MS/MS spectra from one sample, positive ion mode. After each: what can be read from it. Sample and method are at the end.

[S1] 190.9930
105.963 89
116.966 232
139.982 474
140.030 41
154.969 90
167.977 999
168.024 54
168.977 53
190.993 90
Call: Reads as inorganic or metal-containing ion. Estimated probability 0.80. Retention 4.0 min.

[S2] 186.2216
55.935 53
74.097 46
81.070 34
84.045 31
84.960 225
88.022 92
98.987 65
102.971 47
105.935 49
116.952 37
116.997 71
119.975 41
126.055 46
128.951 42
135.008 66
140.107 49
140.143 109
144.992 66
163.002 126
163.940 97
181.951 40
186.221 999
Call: Ion formula probably C12H28N+. Retention 4.0 min.

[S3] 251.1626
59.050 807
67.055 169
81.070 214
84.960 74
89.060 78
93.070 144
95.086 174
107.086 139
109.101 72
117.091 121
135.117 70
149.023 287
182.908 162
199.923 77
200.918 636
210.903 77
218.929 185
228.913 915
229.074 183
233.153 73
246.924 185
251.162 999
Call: Fragments with one fitting formula: 135.117 C10H15+, 109.101 C8H13+, 107.086 C8H11+, 95.086 C7H11+, 93.070 C7H9+, 89.060 C4H9O2+, 81.070 C6H9+, 59.050 C3H7O+. Retention 4.0 min.

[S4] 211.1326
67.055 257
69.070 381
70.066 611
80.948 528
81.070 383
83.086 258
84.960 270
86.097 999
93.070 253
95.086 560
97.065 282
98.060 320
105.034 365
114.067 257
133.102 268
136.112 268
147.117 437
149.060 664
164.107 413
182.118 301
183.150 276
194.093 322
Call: Mass differences fit CH2O2 + H2O to 147.117. Fragments with one fitting formula: 147.117 C11H15+, 136.112 C9H14N+, 133.102 C10H13+, 114.067 C4H8N3O+, 97.065 C6H9O+, 95.086 C7H11+, 93.070 C7H9+, 86.097 C5H12N+, 83.086 C6H11+, 81.070 C6H9+, 69.070 C5H9+, 67.055 C5H7+. Retention 4.1 min.

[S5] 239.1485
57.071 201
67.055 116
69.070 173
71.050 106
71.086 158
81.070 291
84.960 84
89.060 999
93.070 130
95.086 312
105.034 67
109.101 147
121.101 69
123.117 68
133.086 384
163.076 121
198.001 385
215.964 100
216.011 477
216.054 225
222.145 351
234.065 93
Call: Tentatively pentaethylene glycol, OCCOCCOCCOCCOCCO (C10H22O6, [M+H]+). Estimated probability 0.65. Retention 4.0 min.
Assigned peaks: 57.071 C4H9+ (C6H14O6 lost) | 67.055 C5H7+ (C5H16O6 lost) | 69.070 C5H9+ (C5H14O6 lost) | 71.050 C4H7O+ (C6H16O5 lost) | 71.086 C5H11+ (C5H12O6 lost) | 81.070 C6H9+ (C4H14O6 lost) | 89.060 C4H9O2+ (C6H14O4 lost) | 93.070 C7H9+ (C3H14O6 lost) | 95.086 C7H11+ (C3H12O6 lost) | 105.034 C7H5O+ (C3H18O5 lost) | 109.101 C8H13+ (C2H10O6 lost) | 121.101 C9H13+ (CH10O6 lost) | 123.117 C9H15+ (CH8O6 lost) | 133.086 C6H13O3+ (C4H10O3 lost)
Chance of each structure for C10H22O6 [M+H]+: pentaethylene glycol, OCCOCCOCCOCCOCCO 0.65 | other 0.35

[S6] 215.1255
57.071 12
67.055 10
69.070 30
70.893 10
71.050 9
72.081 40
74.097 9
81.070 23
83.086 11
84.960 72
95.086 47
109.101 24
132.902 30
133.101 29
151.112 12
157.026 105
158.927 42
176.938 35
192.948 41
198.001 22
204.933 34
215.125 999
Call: Ion formula probably C9H20NaO4+. The call may need more than this one scan. Retention 4.0 min.

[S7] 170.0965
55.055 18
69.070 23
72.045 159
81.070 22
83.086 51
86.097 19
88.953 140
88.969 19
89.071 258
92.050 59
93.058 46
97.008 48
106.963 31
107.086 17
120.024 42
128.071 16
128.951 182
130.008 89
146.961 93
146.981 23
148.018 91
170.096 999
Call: Ion formula probably C12H12N+. Retention 4.1 min.

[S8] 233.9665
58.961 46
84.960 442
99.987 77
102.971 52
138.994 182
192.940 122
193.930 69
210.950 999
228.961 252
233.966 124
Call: Reads as inorganic or metal-containing ion. Estimated probability 0.80. Retention 4.0 min.

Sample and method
Instrument: Q Exactive
Run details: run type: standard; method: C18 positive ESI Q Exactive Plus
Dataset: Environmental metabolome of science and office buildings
